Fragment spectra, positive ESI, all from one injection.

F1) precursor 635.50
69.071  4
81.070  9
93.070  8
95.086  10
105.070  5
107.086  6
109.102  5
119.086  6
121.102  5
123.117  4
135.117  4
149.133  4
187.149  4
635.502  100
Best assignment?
Fragments with one fitting formula: 123.117 C9H15+, 119.086 C9H11+, 109.102 C8H13+, 107.086 C8H11+, 105.070 C8H9+, 95.086 C7H11+, 93.070 C7H9+, 81.070 C6H9+, 69.071 C5H9+. Retention time: 508 s.

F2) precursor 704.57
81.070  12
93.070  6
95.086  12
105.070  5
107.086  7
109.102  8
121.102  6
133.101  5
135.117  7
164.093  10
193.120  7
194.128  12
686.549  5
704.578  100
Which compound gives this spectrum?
Fragments with one fitting formula: 164.093 C7H10N5+, 109.102 C8H13+, 107.086 C8H11+, 105.070 C8H9+, 95.086 C7H11+, 93.070 C7H9+, 81.070 C6H9+. Retention time: 509 s.

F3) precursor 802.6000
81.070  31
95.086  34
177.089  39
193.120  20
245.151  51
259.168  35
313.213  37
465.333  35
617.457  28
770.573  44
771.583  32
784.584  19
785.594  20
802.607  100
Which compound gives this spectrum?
Fragments with one fitting formula: 95.086 C7H11+, 81.070 C6H9+. Retention time: 510 s.

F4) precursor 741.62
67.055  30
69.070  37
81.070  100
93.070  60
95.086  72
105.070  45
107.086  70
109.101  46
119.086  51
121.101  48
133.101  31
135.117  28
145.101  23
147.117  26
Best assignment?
Fragments with one fitting formula: 145.101 C11H13+, 119.086 C9H11+, 109.101 C8H13+, 107.086 C8H11+, 105.070 C8H9+, 95.086 C7H11+, 93.070 C7H9+, 81.070 C6H9+, 69.070 C5H9+, 67.055 C5H7+. Retention time: 518 s.

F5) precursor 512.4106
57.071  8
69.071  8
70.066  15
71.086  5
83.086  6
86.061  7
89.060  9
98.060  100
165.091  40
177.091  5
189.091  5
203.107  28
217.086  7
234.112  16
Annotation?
Fragments with one fitting formula: 98.060 C5H8NO+, 89.060 C4H9O2+, 86.061 C4H8NO+, 83.086 C6H11+, 70.066 C4H8N+, 69.071 C5H9+. Commonly read as 70.066 (proline immonium), though other structures fit. Retention time: 522 s.

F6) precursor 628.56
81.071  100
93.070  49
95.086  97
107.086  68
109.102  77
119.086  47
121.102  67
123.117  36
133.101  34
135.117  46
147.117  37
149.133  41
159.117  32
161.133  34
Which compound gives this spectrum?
Fragments with one fitting formula: 161.133 C12H17+, 159.117 C12H15+, 149.133 C11H17+, 123.117 C9H15+, 119.086 C9H11+, 109.102 C8H13+, 107.086 C8H11+, 95.086 C7H11+, 93.070 C7H9+, 81.071 C6H9+. Retention time: 526 s.

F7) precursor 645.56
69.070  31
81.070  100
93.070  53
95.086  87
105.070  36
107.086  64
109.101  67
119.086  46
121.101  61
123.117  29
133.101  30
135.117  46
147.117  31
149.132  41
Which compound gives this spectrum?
Fragments with one fitting formula: 149.132 C11H17+, 123.117 C9H15+, 119.086 C9H11+, 109.101 C8H13+, 107.086 C8H11+, 105.070 C8H9+, 95.086 C7H11+, 93.070 C7H9+, 81.070 C6H9+, 69.070 C5H9+. Retention time: 526 s.

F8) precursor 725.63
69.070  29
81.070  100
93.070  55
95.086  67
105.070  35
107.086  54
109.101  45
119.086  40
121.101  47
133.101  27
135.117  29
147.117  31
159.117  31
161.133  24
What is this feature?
Fragments with one fitting formula: 161.133 C12H17+, 159.117 C12H15+, 119.086 C9H11+, 109.101 C8H13+, 107.086 C8H11+, 105.070 C8H9+, 95.086 C7H11+, 93.070 C7H9+, 81.070 C6H9+, 69.070 C5H9+. Retention time: 529 s.

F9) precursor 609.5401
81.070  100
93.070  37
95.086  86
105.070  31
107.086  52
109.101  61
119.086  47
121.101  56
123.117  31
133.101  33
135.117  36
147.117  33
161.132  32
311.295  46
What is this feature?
Fragments with one fitting formula: 161.132 C12H17+, 123.117 C9H15+, 119.086 C9H11+, 109.101 C8H13+, 107.086 C8H11+, 105.070 C8H9+, 95.086 C7H11+, 93.070 C7H9+, 81.070 C6H9+. Retention time: 530 s.

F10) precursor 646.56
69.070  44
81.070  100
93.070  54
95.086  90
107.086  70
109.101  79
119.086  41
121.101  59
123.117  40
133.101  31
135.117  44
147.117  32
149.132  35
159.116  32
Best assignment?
Fragments with one fitting formula: 149.132 C11H17+, 123.117 C9H15+, 119.086 C9H11+, 109.101 C8H13+, 107.086 C8H11+, 95.086 C7H11+, 93.070 C7H9+, 81.070 C6H9+, 69.070 C5H9+. Retention time: 532 s.

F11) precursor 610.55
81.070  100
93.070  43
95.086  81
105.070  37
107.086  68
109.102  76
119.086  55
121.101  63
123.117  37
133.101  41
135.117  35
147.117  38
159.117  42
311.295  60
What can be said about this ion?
Fragments with one fitting formula: 159.117 C12H15+, 123.117 C9H15+, 119.086 C9H11+, 109.102 C8H13+, 107.086 C8H11+, 105.070 C8H9+, 95.086 C7H11+, 93.070 C7H9+, 81.070 C6H9+. Retention time: 534 s.

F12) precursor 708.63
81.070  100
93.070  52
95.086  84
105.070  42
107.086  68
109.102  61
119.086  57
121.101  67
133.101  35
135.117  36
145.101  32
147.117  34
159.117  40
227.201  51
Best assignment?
Fragments with one fitting formula: 159.117 C12H15+, 145.101 C11H13+, 119.086 C9H11+, 109.102 C8H13+, 107.086 C8H11+, 105.070 C8H9+, 95.086 C7H11+, 93.070 C7H9+, 81.070 C6H9+. Retention time: 536 s.

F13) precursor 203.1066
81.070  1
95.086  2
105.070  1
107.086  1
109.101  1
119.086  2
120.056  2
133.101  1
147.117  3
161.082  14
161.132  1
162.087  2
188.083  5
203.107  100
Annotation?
Fragments with one fitting formula: 119.086 C9H11+, 109.101 C8H13+, 107.086 C8H11+, 105.070 C8H9+, 95.086 C7H11+, 81.070 C6H9+. Retention time: 538 s.

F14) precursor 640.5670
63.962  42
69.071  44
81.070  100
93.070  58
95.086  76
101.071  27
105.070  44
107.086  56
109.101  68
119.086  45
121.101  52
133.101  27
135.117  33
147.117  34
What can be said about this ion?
Fragments with one fitting formula: 119.086 C9H11+, 109.101 C8H13+, 107.086 C8H11+, 105.070 C8H9+, 101.071 C4H9N2O+, 95.086 C7H11+, 93.070 C7H9+, 81.070 C6H9+, 69.071 C5H9+. Retention time: 541 s.

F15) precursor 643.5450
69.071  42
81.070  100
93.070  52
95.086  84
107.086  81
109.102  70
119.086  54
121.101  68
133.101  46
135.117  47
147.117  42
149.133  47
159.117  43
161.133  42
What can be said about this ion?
Fragments with one fitting formula: 161.133 C12H17+, 159.117 C12H15+, 149.133 C11H17+, 119.086 C9H11+, 109.102 C8H13+, 107.086 C8H11+, 95.086 C7H11+, 93.070 C7H9+, 81.070 C6H9+, 69.071 C5H9+. Retention time: 542 s.

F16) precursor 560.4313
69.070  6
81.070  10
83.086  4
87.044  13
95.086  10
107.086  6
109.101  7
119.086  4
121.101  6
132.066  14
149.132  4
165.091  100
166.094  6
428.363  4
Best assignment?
Fragments with one fitting formula: 132.066 C5H10NO3+, 109.101 C8H13+, 107.086 C8H11+, 95.086 C7H11+, 87.044 C4H7O2+, 81.070 C6H9+, 69.070 C5H9+. Retention time: 545 s.

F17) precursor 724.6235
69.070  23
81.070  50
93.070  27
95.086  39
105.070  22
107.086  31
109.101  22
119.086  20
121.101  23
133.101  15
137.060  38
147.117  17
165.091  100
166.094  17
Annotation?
Fragments with one fitting formula: 119.086 C9H11+, 109.101 C8H13+, 107.086 C8H11+, 105.070 C8H9+, 95.086 C7H11+, 93.070 C7H9+, 81.070 C6H9+, 69.070 C5H9+. Retention time: 545 s.

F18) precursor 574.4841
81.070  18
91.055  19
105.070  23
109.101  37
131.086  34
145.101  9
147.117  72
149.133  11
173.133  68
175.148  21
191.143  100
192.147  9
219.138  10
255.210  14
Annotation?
Fragments with one fitting formula: 173.133 C13H17+, 149.133 C11H17+, 145.101 C11H13+, 131.086 C10H11+, 109.101 C8H13+, 105.070 C8H9+, 91.055 C7H7+, 81.070 C6H9+. Commonly read as 91.055 (benzyl or tropylium), though other structures fit. Retention time: 546 s.

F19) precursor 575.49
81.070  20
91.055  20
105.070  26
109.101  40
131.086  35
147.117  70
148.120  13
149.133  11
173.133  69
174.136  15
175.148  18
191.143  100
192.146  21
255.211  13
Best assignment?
Fragments with one fitting formula: 173.133 C13H17+, 149.133 C11H17+, 131.086 C10H11+, 109.101 C8H13+, 105.070 C8H9+, 91.055 C7H7+, 81.070 C6H9+. Commonly read as 91.055 (benzyl or tropylium), though other structures fit. Retention time: 546 s.

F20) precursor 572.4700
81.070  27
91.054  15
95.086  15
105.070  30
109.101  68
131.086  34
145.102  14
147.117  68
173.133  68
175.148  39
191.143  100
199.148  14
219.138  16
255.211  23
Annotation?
Fragments with one fitting formula: 173.133 C13H17+, 145.102 C11H13+, 131.086 C10H11+, 109.101 C8H13+, 105.070 C8H9+, 95.086 C7H11+, 91.054 C7H7+, 81.070 C6H9+. Retention time: 547 s.

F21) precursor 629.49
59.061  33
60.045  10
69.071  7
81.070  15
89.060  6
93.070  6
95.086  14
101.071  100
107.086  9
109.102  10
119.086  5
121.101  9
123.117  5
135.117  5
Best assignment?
Fragments with one fitting formula: 123.117 C9H15+, 119.086 C9H11+, 109.102 C8H13+, 107.086 C8H11+, 101.071 C4H9N2O+, 95.086 C7H11+, 93.070 C7H9+, 89.060 C4H9O2+, 81.070 C6H9+. Retention time: 548 s.

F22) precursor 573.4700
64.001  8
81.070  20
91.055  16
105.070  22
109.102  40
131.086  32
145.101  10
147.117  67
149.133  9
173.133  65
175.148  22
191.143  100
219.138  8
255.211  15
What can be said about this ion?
Fragments with one fitting formula: 173.133 C13H17+, 149.133 C11H17+, 145.101 C11H13+, 131.086 C10H11+, 109.102 C8H13+, 105.070 C8H9+, 91.055 C7H7+, 81.070 C6H9+. Commonly read as 91.055 (benzyl or tropylium), though other structures fit. Retention time: 548 s.

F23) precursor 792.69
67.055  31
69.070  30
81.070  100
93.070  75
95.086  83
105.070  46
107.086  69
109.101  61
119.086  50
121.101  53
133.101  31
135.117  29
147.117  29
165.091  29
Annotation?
Fragments with one fitting formula: 119.086 C9H11+, 109.101 C8H13+, 107.086 C8H11+, 105.070 C8H9+, 95.086 C7H11+, 93.070 C7H9+, 81.070 C6H9+, 69.070 C5H9+, 67.055 C5H7+. Retention time: 553 s.

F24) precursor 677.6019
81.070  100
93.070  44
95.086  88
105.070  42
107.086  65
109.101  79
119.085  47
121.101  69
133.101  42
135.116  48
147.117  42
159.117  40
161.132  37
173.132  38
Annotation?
Fragments with one fitting formula: 173.132 C13H17+, 161.132 C12H17+, 159.117 C12H15+, 119.085 C9H11+, 109.101 C8H13+, 107.086 C8H11+, 105.070 C8H9+, 95.086 C7H11+, 93.070 C7H9+, 81.070 C6H9+. Retention time: 558 s.

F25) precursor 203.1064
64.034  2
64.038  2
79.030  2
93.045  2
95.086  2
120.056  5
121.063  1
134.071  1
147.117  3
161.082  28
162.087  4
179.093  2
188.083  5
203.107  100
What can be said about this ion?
Fragments with one fitting formula: 95.086 C7H11+. Retention time: 560 s.

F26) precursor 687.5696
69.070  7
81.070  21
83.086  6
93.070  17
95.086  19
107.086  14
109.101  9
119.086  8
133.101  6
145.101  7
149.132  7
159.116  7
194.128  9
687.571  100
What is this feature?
Fragments with one fitting formula: 149.132 C11H17+, 145.101 C11H13+, 119.086 C9H11+, 109.101 C8H13+, 107.086 C8H11+, 95.086 C7H11+, 93.070 C7H9+, 83.086 C6H11+, 81.070 C6H9+, 69.070 C5H9+. Retention time: 562 s.

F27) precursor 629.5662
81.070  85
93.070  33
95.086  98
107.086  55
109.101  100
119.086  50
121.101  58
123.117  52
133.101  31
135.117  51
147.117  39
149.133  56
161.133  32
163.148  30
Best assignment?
Fragments with one fitting formula: 163.148 C12H19+, 161.133 C12H17+, 149.133 C11H17+, 123.117 C9H15+, 119.086 C9H11+, 109.101 C8H13+, 107.086 C8H11+, 95.086 C7H11+, 93.070 C7H9+, 81.070 C6H9+. Retention time: 562 s.

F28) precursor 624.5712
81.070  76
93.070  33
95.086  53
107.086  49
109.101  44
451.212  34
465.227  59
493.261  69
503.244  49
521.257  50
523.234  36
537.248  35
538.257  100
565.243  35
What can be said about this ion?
Fragments with one fitting formula: 109.101 C8H13+, 107.086 C8H11+, 95.086 C7H11+, 93.070 C7H9+, 81.070 C6H9+. Retention time: 565 s.

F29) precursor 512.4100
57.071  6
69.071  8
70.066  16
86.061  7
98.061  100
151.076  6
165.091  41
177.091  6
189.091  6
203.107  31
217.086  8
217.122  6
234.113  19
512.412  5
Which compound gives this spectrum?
Fragments with one fitting formula: 98.061 C5H8NO+, 86.061 C4H8NO+. Retention time: 567 s.

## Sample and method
Species: Euphorbiaceae
Instrument: Q-Exactive Plus
Preparation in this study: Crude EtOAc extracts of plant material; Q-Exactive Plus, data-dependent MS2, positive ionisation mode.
Extract: ethyl acetate
Material: plant crude extract
Method: Q-Exactive Plus, ddMS2, positive mode
Setting: New Caledonia
Title: New Caledonian Euphorbiaceae part1
Keywords: euphorbiaceae, new-caledonia
